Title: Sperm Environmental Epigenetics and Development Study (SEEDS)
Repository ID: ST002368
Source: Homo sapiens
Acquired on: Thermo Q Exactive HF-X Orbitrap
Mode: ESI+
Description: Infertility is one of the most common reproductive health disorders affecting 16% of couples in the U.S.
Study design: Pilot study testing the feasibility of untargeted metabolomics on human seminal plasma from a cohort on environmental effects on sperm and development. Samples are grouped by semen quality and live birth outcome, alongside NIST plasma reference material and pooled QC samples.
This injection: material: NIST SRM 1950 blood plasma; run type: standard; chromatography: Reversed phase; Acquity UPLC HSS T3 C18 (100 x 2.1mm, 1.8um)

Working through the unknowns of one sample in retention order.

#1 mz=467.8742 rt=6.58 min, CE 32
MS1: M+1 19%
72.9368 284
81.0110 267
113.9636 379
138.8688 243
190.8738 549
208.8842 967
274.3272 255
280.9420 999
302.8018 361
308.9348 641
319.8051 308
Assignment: Reads as inorganic or metal-containing ion. Confidence 0.80.

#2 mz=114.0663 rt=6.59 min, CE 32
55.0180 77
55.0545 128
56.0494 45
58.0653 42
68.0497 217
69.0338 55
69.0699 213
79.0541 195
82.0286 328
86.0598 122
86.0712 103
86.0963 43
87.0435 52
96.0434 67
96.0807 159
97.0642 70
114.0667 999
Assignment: Ion formula C4H8N3O+; adduct and structure open. The spectrum may be mixed.

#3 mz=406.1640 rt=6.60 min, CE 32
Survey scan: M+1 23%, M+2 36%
182.0562 295 C7H8N3O3+
192.0773 33 C9H10N3O2+
210.0874 735 C9H12N3O3+
406.1640 999 precursor
Assignment: Ion formula probably C19H25ClN5O3+. Confidence 0.57.

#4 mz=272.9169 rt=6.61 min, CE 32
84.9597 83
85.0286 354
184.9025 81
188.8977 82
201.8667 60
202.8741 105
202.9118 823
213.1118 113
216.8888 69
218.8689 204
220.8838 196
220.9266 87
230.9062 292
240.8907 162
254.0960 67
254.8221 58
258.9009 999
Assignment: Reads as inorganic or metal-containing ion. Confidence 0.80.

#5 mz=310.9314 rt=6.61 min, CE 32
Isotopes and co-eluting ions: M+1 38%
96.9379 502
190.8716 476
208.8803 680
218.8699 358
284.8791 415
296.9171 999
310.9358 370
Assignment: Reads as inorganic or metal-containing ion. Confidence 0.80.

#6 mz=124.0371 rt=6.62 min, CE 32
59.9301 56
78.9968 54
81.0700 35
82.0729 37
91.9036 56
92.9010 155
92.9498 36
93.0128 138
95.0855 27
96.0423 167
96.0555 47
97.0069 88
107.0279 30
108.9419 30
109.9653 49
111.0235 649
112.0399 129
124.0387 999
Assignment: Not annotated. The spectrum may be mixed.

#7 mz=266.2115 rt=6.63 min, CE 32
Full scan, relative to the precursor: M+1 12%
84.9597 62
86.0597 201 C4H8NO+
107.0847 57 C8H11+
112.1123 44 C7H14N+
124.1106 36
149.0979 45
166.1234 39 C10H16NO+
168.1387 334 C10H18NO+ (loss of C6H10O)
219.8984 63
237.9067 171
251.9240 80
266.2124 999 precursor
Assignment: Ion formula probably C16H28NO2+. A better scan would help confirm this. Confidence 0.85.

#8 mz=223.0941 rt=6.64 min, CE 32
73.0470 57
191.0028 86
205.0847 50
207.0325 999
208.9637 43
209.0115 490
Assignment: Reads as siloxane background ion. Confidence 0.95. The spectrum may be mixed.

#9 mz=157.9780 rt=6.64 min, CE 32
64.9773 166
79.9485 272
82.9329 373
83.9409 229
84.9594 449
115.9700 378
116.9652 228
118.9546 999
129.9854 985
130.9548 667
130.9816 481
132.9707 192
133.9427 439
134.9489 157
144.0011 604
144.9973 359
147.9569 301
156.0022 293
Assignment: Reads as inorganic or metal-containing ion. Confidence 0.80. The spectrum may be mixed.

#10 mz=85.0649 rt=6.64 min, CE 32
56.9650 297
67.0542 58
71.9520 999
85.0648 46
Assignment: Ion formula probably C5H9O+. The call may need more than this one scan. The spectrum may be mixed.

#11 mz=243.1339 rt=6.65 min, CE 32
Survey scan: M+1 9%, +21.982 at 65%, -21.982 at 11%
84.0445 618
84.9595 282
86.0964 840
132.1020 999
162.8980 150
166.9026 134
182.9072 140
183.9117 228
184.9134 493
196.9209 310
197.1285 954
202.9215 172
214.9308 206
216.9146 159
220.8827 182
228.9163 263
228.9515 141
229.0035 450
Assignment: Ion formula C11H19N2O4+; adduct and structure open.

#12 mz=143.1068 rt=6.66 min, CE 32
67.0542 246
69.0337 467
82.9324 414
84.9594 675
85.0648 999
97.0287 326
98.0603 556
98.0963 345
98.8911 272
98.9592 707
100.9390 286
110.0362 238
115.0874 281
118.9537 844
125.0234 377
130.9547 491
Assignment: Ion formula probably C8H15O2+. This ion alone may not settle the call. The spectrum may be mixed.

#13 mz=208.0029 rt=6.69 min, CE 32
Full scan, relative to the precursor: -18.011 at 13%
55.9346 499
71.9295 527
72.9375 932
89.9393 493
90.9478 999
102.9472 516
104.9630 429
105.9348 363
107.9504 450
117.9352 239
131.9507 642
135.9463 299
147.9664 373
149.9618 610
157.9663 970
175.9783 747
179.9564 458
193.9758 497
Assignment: Reads as inorganic or metal-containing ion. Confidence 0.80.

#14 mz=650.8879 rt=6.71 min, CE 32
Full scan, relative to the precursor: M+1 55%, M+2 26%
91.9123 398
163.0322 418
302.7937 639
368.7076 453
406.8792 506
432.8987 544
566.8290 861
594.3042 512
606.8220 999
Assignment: Reads as inorganic or metal-containing ion. Confidence 0.65.

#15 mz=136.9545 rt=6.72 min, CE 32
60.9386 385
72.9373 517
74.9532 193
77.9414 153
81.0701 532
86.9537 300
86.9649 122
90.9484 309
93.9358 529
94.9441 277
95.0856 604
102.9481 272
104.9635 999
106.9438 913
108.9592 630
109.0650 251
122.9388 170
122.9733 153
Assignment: Reads as inorganic or metal-containing ion. Confidence 0.80. The spectrum may be mixed.

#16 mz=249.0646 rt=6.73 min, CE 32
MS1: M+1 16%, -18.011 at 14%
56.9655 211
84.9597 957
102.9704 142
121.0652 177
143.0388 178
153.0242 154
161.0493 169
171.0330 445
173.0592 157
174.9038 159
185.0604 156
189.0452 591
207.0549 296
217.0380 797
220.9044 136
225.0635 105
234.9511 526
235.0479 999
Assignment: Likely calcium adduct ion: CaC8H17O6+. Confidence 0.62.

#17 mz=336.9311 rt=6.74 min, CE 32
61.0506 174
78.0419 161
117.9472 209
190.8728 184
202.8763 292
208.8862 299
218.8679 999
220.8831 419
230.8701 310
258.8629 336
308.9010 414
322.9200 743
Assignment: Reads as inorganic or metal-containing ion. Confidence 0.80.

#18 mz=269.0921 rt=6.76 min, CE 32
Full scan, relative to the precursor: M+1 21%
84.9597 109
104.0491 105 C7H6N+
181.0847 124
198.0920 999 C13H12NO+ (loss of C2HNO2)
237.0788 90
241.0992 187
265.1414 83
269.0918 338 precursor
Assignment: [M+H]+ of C15H12N2O3, probably 5-(4-Hydroxyphenyl)-5-phenylhydantoin, O=C1NC(=O)C(c2ccccc2)(c2ccc(O)cc2)N1. Class: Azolidines. Confidence 0.83.
Chance of each structure for C15H12N2O3 [M+H]+: 83% 5-(4-Hydroxyphenyl)-5-phenylhydantoin, O=C1NC(=O)C(c2ccccc2)(c2ccc(O)cc2)N1 | 7% 3'-HPPH, O=C1NC(=O)C(c2ccccc2)(c2cccc(O)c2)N1 | 10% none of these

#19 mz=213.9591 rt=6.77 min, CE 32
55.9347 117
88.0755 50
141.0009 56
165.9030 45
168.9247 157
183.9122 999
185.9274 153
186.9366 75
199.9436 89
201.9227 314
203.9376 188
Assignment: Reads as inorganic or metal-containing ion. Confidence 0.80.

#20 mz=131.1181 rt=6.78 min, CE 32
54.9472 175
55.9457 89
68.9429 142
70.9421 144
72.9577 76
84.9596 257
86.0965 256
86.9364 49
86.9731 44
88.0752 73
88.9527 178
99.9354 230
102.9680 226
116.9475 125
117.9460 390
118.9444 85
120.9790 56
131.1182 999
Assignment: Reads as inorganic or metal-containing ion. Confidence 0.80. The spectrum may be mixed.

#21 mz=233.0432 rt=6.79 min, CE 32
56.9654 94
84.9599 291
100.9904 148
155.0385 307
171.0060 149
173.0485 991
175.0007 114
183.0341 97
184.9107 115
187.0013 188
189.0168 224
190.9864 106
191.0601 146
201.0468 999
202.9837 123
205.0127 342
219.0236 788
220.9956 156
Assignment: Mass differences fit C2H4 to 205.0127. The spectrum may be mixed.

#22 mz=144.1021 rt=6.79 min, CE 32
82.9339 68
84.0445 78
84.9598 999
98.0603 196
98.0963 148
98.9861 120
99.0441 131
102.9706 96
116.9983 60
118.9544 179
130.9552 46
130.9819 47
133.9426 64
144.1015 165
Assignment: Ion formula C7H14NO2+; adduct and structure open. Some main peaks are unassigned, so the spectrum may be mixed. The spectrum may be mixed.

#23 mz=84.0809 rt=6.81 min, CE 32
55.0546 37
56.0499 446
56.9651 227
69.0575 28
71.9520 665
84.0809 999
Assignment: Ion formula C5H10N+; adduct and structure open. The spectrum may be mixed.

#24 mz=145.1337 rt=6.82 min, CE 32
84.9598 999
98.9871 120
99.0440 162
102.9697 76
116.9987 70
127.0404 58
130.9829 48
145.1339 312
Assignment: Ion formula probably C7H17N2O+. Some main peaks are unassigned, so the spectrum may be mixed. The spectrum may be mixed.

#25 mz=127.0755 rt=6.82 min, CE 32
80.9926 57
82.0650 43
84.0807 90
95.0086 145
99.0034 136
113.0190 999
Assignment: Ion formula probably C7H11O2+. This ion alone may not settle the call. Some main peaks are unassigned, so the spectrum may be mixed. The spectrum may be mixed.
